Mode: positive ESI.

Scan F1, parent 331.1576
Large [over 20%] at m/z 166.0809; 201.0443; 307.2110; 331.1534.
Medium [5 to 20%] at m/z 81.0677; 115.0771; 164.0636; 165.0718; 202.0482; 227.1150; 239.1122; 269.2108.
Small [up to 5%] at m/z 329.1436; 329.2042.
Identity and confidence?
Likely formula C19H23ClN2O ([M+H]+, ion C19H24ClN2O+). Much of the strong signal is not assigned to this ion. Eluted at 4.1 min.

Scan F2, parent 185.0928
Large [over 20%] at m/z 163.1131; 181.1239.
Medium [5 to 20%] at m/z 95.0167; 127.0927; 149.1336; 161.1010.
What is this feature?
Tentative composition C8H13N2O3+. Much of the strong signal is not assigned to this ion. Eluted at 4.1 min.

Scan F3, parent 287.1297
Large [over 20%] at m/z 201.0460 [C13H10Cl+ from *C(c1ccccc1)c1ccc(Cl)cc1]; 203.0429.
Medium [5 to 20%] at m/z 165.0704 [C13H9+]; 265.0838; 285.2844.
Small [up to 5%] at m/z 166.0732; 171.0211; 177.1258; 218.1435; 231.0632; 233.1848; 241.1034; 283.0920; 287.1265.
Best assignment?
Likely 1-[(4-Chlorophenyl)phenylmethyl]piperazine, Clc1ccc(C(c2ccccc2)N2CCNCC2)cc1 (C17H19ClN2, [M+H]+). Class: Benzene and substituted derivatives. Eluted at 4.1 min.
Structure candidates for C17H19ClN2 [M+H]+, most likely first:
  1-[(4-Chlorophenyl)phenylmethyl]piperazine, Clc1ccc(C(c2ccccc2)N2CCNCC2)cc1 (71%)
  1-[(2-chlorophenyl)-phenylmethyl]piperazine, Clc1ccccc1C(c1ccccc1)N1CCNCC1 (6%)
  something else (23%)

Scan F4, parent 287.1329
Large [over 20%] at m/z 165.0689 [C13H9+]; 201.0452 [C13H10Cl+].
Medium [5 to 20%] at m/z 161.0314; 163.1515; 166.0843; 202.0539; 203.0504 [C12H10ClN+•]; 263.0884; 266.0915; 269.1838; 285.2767; 287.1312 [C17H20ClN2+ (precursor)].
Small [up to 5%] at m/z 141.0591; 283.0881.
Identity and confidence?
Tentatively 1-[(4-Chlorophenyl)phenylmethyl]piperazine, Clc1ccc(C(c2ccccc2)N2CCNCC2)cc1 (C17H19ClN2, [M+H]+). Class: Benzene and substituted derivatives. A better scan would help confirm this. Eluted at 4.1 min.
Structure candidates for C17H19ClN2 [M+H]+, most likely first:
  1-[(4-Chlorophenyl)phenylmethyl]piperazine, Clc1ccc(C(c2ccccc2)N2CCNCC2)cc1 (64%)
  something else (36%)

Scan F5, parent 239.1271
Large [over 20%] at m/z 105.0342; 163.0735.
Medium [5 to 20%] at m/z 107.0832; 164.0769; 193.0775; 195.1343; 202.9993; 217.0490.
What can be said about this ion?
Composition C13H19O4+; not identified further. A better scan would help confirm this. Much of the strong signal is not assigned to this ion. Eluted at 4.1 min.

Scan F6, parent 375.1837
Large [over 20%] at m/z 165.0696 [C13H9+]; 166.0817; 201.0473 [C13H10Cl+ from *C(c1ccccc1)c1ccc(Cl)cc1].
Medium [5 to 20%] at m/z 167.0818 [C8H11N2O2+]; 178.0615 [C7H13ClNO2+]; 193.0752 [C13H9N2+]; 202.0438; 203.0497; 219.0294; 240.9111; 314.1565; 357.2203; 359.2500; 373.2045.
Annotation?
Likely Hydroxyzine, OCCOCCN1CCN(C(c2ccccc2)c2ccc(Cl)cc2)CC1 (C21H27ClN2O2, [M+H]+). Class: Benzene and substituted derivatives. A better scan would help confirm this. Eluted at 4.1 min.
Structure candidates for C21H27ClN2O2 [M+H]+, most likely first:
  Hydroxyzine, OCCOCCN1CCN(C(c2ccccc2)c2ccc(Cl)cc2)CC1 (79%)
  something else (21%)

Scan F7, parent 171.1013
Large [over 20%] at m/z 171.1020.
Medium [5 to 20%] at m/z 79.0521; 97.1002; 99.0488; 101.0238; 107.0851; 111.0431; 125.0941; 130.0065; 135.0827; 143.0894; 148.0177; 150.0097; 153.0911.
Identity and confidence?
Likely formula C9H14O3 ([M+H]+, ion C9H15O3+). Eluted at 4.1 min.

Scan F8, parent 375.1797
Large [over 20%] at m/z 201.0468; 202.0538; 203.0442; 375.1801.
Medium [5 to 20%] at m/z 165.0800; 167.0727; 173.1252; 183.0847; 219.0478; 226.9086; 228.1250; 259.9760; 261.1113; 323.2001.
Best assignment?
Tentative composition C21H27O6+. A better scan would help confirm this. Much of the strong signal is not assigned to this ion. Eluted at 4.2 min.

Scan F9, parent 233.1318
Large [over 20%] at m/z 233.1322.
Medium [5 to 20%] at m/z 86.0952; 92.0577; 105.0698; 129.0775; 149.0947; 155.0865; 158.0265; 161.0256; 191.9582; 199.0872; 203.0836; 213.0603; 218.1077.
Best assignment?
Candidate ion formulas, none certain: C10H21N2O2S+ (score 0.09, explains 42%). Fragments with one fitting formula: 155.0865 C12H11+, 105.0698 C8H9+, 86.0952 C5H12N+. Eluted at 4.2 min.

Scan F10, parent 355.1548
Large [over 20%] at m/z 137.0605 [C8H9O2+]; 177.0895 [C11H13O2+]; 179.0719; 355.1514 [C21H23O5+ (precursor)].
Medium [5 to 20%] at m/z 138.0633; 138.9087; 149.0590 [C9H9O2+]; 163.0740 [C10H11O2+]; 178.0934; 226.1875; 253.1005 [C20H13+]; 311.0952; 314.9130; 331.2912.
Annotation?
Likely formula C21H22O5 ([M+H]+, ion C21H23O5+). A better scan would help confirm this. Eluted at 4.2 min.
Structure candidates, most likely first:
  arctigenin, COc1cc(CC2C(=O)OCC2Cc2ccc(OC)c(OC)c2)ccc1O as [M+H-H2O]+ (9%)
  CCC(=O)C(=Cc1cccc(O)c1)C(=O)CCc1ccc(O)c(OC)c1 as [M+H]+ (4%)
  5-hydroxy-1,7-bis(4-hydroxy-3-methoxyphenyl)hept-4-en-3-one, COc1cc(CCC(=O)C=C(O)CCc2ccc(O)c(OC)c2)ccc1O as [M+H-H2O]+ (3%)
  something else (84%)

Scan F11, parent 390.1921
Large [over 20%] at m/z 137.0607 [C8H9O2+]; 163.0737; 177.0876; 179.0683; 355.1525 [C21H23O5+].
Medium [5 to 20%] at m/z 177.0220; 180.0750; 191.1108; 219.1028 [C13H15O3+]; 237.1616; 281.0629; 356.1513 [C20H22NO5+]; 356.1715; 374.1535.
Identity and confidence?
Tentatively Tetrahydrocurcumin, COc1cc(CCC(=O)CC(=O)CCc2ccc(O)c(OC)c2)ccc1O or a related isomer (C21H24O6, [M+NH4]+). A better scan would help confirm this. Eluted at 4.2 min.
Structure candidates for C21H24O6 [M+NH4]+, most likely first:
  Tetrahydrocurcumin, COc1cc(CCC(=O)CC(=O)CCc2ccc(O)c(OC)c2)ccc1O (31%)
  COc1ccc(CCC(=O)CC(=O)CCc2ccc(O)c(OC)c2)cc1O (16%)
  COc1cc(CCC(=O)CC(=O)CCc2ccc(O)c(CO)c2)ccc1O (6%)
  COc1cc(CCC(=O)CC(=O)CCc2ccc(CO)c(O)c2)ccc1O (4%)
  something else (43%)

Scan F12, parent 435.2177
Large [over 20%] at m/z 213.1287; 225.1278; 293.1539 [C17H22FO3+]; 311.1619 [C20H23O3+]; 321.1493; 339.1572; 357.1711 [C18H26FO6+]; 397.2015; 415.2107 [C24H31O6+]; 416.2151; 435.2166 [C24H32FO6+ (precursor)].
Medium [5 to 20%] at m/z 263.1412; 265.1600; 340.1619.
Identity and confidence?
Likely Triamcinolone acetonide, CC1(C)OC2CC3C4CCC5=CC(=O)C=CC5(C)C4(F)C(O)CC3(C)C2(C(=O)CO)O1 (C24H31FO6, [M+H]+). Class: Steroids and steroid derivatives. Eluted at 4.3 min.
Structure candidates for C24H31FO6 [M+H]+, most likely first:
  Triamcinolone acetonide, CC1(C)OC2CC3C4CCC5=CC(=O)C=CC5(C)C4(F)C(O)CC3(C)C2(C(=O)CO)O1 (71%)
  something else (29%)

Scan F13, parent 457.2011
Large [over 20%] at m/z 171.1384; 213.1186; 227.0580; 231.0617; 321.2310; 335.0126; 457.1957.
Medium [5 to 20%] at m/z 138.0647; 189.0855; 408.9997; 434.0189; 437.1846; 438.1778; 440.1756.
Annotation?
Tentative composition C24H31FNaO6+. Another ion of the same compound would help confirm this. Much of the strong signal is not assigned to this ion. Eluted at 4.3 min.

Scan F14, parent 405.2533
Large [over 20%] at m/z 125.0964 [C8H13O+]; 171.1043 [C12H13N+•]; 172.0313; 217.1420; 243.1806; 259.1567 [C16H21NO2+•]; 358.1240; 369.2221; 387.2411 [C26H31N2O+].
Medium [5 to 20%] at m/z 167.1498; 173.0968 [C12H13O+]; 347.1398; 389.2360 [C26H31NO2+•]; 403.2741.
Which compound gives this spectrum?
Tentative composition C26H33N2O2+. Eluted at 4.3 min.

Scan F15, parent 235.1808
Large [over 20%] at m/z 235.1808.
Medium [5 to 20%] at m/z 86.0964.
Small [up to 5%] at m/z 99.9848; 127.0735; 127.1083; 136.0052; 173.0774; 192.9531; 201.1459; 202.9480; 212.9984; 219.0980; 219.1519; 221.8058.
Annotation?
Tentative composition C14H23N2O+. Eluted at 4.3 min.

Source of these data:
Organism or sample type: Homo sapiens
MS platform: maXis
Study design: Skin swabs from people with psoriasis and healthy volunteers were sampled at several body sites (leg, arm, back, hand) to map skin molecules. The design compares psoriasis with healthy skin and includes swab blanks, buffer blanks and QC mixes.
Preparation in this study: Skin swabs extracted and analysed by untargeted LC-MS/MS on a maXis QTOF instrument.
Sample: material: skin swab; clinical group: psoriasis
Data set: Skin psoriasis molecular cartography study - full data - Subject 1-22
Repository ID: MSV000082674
